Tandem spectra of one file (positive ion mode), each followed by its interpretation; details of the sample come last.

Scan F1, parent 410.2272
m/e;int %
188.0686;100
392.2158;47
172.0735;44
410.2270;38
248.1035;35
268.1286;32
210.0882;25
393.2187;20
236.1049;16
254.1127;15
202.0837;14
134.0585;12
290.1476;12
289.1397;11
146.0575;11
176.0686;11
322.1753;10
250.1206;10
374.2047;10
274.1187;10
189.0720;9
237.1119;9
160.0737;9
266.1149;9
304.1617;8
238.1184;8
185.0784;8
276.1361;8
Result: Neutral losses: H2O to 392.2158, 2 H2O to 374.2047. Formula candidates: C20H32N3O6+ (score 0.45, explains 95%). Eluted at 306 s.

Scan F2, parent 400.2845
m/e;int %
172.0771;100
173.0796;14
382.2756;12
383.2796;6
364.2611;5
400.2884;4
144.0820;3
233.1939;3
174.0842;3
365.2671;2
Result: Ion C25H38NO3+, likely [M+H]+ of C25H37NO3; structure open. Eluted at 320 s.
Peak assignments: m/z 172.0771 C11H10NO+ | m/z 364.2611 C25H34NO+ (2 H2O lost) | m/z 382.2756 C25H36NO2+ (H2O lost) | m/z 400.2884 C25H38NO3+ (precursor)

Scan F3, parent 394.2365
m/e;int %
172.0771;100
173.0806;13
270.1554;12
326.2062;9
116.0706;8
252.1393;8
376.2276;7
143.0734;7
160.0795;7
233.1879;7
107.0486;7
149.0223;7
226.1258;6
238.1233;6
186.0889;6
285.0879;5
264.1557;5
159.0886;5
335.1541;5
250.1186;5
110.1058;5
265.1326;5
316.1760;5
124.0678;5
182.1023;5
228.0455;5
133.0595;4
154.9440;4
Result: Fragments with one fitting formula: 116.0706 C5H10NO2+. Formula candidates: C17H36N3O5S+ (score 0.15, explains 89%). Eluted at 325 s.

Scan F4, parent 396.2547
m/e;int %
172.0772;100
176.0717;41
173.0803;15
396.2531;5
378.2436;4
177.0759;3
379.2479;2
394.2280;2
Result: Ion C25H34NO3+, likely [M+H]+ of C25H33NO3; structure open. Eluted at 333 s.
Peak assignments: m/z 172.0772 C11H10NO+ | m/z 176.0717 C10H10NO2+ | m/z 396.2531 C25H34NO3+ (precursor)

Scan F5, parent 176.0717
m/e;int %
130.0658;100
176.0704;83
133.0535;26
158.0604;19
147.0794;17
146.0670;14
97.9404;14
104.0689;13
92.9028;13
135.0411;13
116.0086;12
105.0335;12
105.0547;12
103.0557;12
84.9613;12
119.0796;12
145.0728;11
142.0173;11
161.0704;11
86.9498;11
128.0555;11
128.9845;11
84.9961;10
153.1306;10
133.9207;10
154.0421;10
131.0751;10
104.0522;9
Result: Ion C10H10NO2+, likely [M+H]+ of C10H9NO2; structure open. Eluted at 335 s.

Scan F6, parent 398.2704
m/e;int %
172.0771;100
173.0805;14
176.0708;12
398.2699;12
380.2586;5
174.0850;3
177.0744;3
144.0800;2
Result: Ion C25H36NO3+, likely [M+H]+ of C25H35NO3; structure open. Likely class: Prenol lipids. Eluted at 344 s.
Structure candidates for C25H35NO3 [M+H]+, most likely first: CC(C)=CCCC(C)=CCCC(C)(O)C1CC2=C3C=CC=CC3N(O)C(C)=C2O1 0.14 | CC(C)=CCCC(C)=CCCC(C)(O)C1CC2=C(O1)c1ccccc1N(O)C2C 0.04 | none of these 0.82
Peak assignments: m/z 172.0771 C11H10NO+ | m/z 176.0708 C10H10NO2+ | m/z 380.2586 C25H34NO2+ (H2O lost) | m/z 398.2699 C25H36NO3+ (precursor)

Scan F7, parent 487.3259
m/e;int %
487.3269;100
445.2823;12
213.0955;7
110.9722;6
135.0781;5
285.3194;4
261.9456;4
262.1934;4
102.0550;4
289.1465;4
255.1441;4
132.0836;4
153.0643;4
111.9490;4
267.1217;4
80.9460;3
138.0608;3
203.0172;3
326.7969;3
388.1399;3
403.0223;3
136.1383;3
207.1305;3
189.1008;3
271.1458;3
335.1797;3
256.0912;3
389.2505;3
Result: Neutral losses: C3H6 to 445.2823. Fragments with one fitting formula: 102.0550 C4H8NO2+. Eluted at 359 s.

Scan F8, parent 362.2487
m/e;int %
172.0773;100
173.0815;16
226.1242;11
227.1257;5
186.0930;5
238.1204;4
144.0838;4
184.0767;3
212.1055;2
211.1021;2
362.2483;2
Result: Ion C25H32NO+, likely [M+H]+ of C25H31NO; structure open. Likely class: Prenol lipids. Eluted at 360 s.
Structure candidates for C25H31NO [M+H]+, most likely first: CC(C)=CCCC(C)=CC=CC(C)=CCc1c(C)[nH]c2ccccc2c1=O 0.38 | none of these 0.62
Peak assignments: m/z 172.0773 C11H10NO+ (C14H22 lost) | m/z 186.0930 C12H12NO+ (C13H20 lost) | m/z 226.1242 C15H16NO+ (C10H16 lost) | m/z 238.1204 C16H16NO+ (C9H16 lost) | m/z 362.2483 C25H32NO+ (precursor)

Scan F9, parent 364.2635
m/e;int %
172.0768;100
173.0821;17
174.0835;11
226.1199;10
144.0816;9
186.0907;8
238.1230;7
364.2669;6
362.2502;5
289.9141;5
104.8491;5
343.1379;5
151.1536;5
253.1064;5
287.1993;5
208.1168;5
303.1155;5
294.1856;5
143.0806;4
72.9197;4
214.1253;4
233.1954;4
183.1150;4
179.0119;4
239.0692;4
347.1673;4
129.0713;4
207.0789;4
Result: Ion formula probably C25H34NO+. Likely class: Prenol lipids. Eluted at 362 s.
Structure candidates for C25H33NO [M+H]+, most likely first: CC(C)=CCCC(C)=CCCC(C)=CCc1c(C)[nH]c2ccccc2c1=O 0.29 | C=C1CCC2C(C)(C)CCCC2(C)C1CC=C1C(=O)Nc2ccc(C)cc21 0.07 | C=C1CCC2C(C)(C)CCCC2(C)C1CC=C1C(=O)Nc2c(C)cccc21 0.06 | C=C1CCC2C(C)(C)CCCC2(C)C1CC=C1C(=O)Nc2cc(C)ccc21 0.06 | C=C1CCC2C(C)(C)CCCC2(C)C1CC=C1C(=O)Nc2cccc(C)c21 0.05 | none of these 0.47
Peak assignments: m/z 144.0816 C10H10N+ | m/z 172.0768 C11H10NO+ (C14H24 lost) | m/z 183.1150 C14H15+ (C11H19NO lost) | m/z 186.0907 C12H12NO+ (C13H22 lost) | m/z 214.1253 C14H16NO+ (C11H18 lost) | m/z 238.1230 C16H16NO+ (C9H18 lost) | m/z 294.1856 C20H24NO+ (C5H10 lost) | m/z 364.2669 C25H34NO+ (precursor)

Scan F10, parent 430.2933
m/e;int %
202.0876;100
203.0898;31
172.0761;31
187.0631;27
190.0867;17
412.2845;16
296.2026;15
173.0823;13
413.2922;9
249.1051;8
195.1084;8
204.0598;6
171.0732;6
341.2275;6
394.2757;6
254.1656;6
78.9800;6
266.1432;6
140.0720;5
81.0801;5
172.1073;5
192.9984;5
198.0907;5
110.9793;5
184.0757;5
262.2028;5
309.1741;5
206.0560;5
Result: Ion formula probably C26H40NO4+. Eluted at 364 s.
Peak assignments: m/z 140.0720 C7H10NO2+ | m/z 172.0761 C11H10NO+ | m/z 184.0757 C12H10NO+ | m/z 190.0867 C11H12NO2+ | m/z 198.0907 C13H12NO+ | m/z 202.0876 C12H12NO2+ | m/z 262.2028 C13H28NO4+ (C13H12 lost) | m/z 296.2026 C20H26NO+ (C6H14O3 lost) | m/z 341.2275 C26H29+ (H11NO4 lost) | m/z 394.2757 C26H36NO2+ (2 H2O lost) | m/z 412.2845 C26H38NO3+ (H2O lost)

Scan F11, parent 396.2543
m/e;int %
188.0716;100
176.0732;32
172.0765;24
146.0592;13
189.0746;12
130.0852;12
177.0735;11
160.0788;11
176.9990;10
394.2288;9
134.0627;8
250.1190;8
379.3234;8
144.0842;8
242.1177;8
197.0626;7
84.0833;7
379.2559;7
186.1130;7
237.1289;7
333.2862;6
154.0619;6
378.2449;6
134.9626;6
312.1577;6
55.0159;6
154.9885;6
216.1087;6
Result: Ion formula probably C25H34NO3+. Eluted at 368 s.
Structure candidates for C25H33NO3 [M+H]+, most likely first: Aurachin RE, CC(C)=CC(O)CC(C)=CCCC(C)=CCc1c(C)n(O)c2ccccc2c1=O 0.15 | CC(C)=CCCC(C)=CCCC(C)=CCC1(O)C(=O)C(C)=[N+]([O-])c2ccccc21 0.05 | none of these 0.80
Peak assignments: m/z 130.0852 C6H12NO2+ | m/z 146.0592 C9H8NO+ | m/z 172.0765 C11H10NO+ | m/z 186.1130 C9H16NO3+ | m/z 188.0716 C11H10NO2+ | m/z 237.1289 C17H17O+ (C8H17NO2 lost) | m/z 242.1177 C15H16NO2+ (C10H18O lost) | m/z 312.1577 C19H22NO3+ (C6H12 lost) | m/z 378.2449 C25H32NO2+ (H2O lost)

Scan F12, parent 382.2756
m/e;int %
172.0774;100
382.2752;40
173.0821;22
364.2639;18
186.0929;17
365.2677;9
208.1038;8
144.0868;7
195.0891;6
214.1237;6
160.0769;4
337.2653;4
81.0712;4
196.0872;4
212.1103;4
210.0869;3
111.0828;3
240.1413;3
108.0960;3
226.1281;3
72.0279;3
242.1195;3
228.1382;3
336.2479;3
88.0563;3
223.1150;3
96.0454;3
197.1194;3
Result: Ion C25H36NO2+, likely [M+H]+ of C25H35NO2; structure open. Eluted at 409 s.
Peak assignments: m/z 160.0769 C10H10NO+ | m/z 172.0774 C11H10NO+ | m/z 186.0929 C12H12NO+ (C13H24O lost) | m/z 214.1237 C14H16NO+ (C11H20O lost) | m/z 364.2639 C25H34NO+ (H2O lost) | m/z 382.2752 C25H36NO2+ (precursor)

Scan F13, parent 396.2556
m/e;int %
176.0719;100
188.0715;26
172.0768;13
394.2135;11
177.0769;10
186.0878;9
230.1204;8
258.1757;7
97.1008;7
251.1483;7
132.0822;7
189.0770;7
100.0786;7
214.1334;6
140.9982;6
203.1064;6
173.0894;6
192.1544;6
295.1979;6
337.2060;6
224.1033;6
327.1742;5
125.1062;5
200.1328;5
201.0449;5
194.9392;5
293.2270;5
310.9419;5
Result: Ion formula probably C25H34NO3+. Eluted at 409 s.
Structure candidates for C25H33NO3 [M+H]+, most likely first: Aurachin RE, CC(C)=CC(O)CC(C)=CCCC(C)=CCc1c(C)n(O)c2ccccc2c1=O 0.18 | Cc1cc2c(c3c1CC1(C)C(C)CCC4C(C)(C)C(=O)C(C)CC41O3)CNC2=O 0.04 | CC(C)=CCCC(C)=CCCC(C)=CCC1(O)C(=O)C(C)=[N+]([O-])c2ccccc21 0.03 | none of these 0.75
Peak assignments: m/z 97.1008 C7H13+ | m/z 132.0822 C9H10N+ | m/z 172.0768 C11H10NO+ | m/z 176.0719 C10H10NO2+ | m/z 188.0715 C11H10NO2+ | m/z 203.1064 C13H15O2+ (C12H19NO lost) | m/z 230.1204 C14H16NO2+ (C11H18O lost) | m/z 293.2270 C22H29+ (C3H5NO3 lost)

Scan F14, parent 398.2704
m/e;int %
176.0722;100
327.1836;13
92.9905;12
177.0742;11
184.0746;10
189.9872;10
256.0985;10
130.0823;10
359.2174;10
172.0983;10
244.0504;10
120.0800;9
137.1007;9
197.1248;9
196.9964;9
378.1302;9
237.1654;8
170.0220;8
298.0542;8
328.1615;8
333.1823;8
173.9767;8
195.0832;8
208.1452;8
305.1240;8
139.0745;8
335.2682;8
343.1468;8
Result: Formula candidates: C22H40NO3S+ (score 0.14, explains 65%). Eluted at 422 s.

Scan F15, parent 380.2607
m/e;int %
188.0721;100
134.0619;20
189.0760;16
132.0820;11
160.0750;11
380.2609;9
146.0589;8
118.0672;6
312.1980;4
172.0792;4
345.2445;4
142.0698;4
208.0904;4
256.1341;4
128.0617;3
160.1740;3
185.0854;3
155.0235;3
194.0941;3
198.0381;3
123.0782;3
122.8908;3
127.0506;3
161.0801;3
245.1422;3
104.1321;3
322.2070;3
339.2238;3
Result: Ion C25H34NO2+, likely [M+H]+ of C25H33NO2; structure open. Likely class: Prenol lipids. A better scan would help confirm this. Eluted at 445 s.
Structure candidates for C25H33NO2 [M+H]+, most likely first: aurachin C, CC(C)=CCCC(C)=CCCC(C)=CCc1c(C)n(O)c2ccccc2c1=O 0.22 | aurachin B, CC(C)=CCCC(C)=CCCC(C)=CCc1c(O)c(C)[n+]([O-])c2ccccc12 0.05 | CC(C)=CCCC(C)=CCCC(C)=CCc1c(C)[nH]c2cccc(O)c2c1=O 0.03 | none of these 0.70
Peak assignments: m/z 132.0820 C9H10N+ | m/z 134.0619 C8H8NO+ | m/z 146.0589 C9H8NO+ | m/z 160.0750 C10H10NO+ | m/z 188.0721 C11H10NO2+ (C14H24 lost) | m/z 312.1980 C20H26NO2+ (C5H8 lost) | m/z 380.2609 C25H34NO2+ (precursor)

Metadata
Source given for the study: environmental samples
MS platform: maXis
Preparation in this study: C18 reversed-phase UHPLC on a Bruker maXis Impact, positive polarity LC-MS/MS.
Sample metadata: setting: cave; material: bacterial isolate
Study: Cave Bacteria Metabolic Profiling
MassIVE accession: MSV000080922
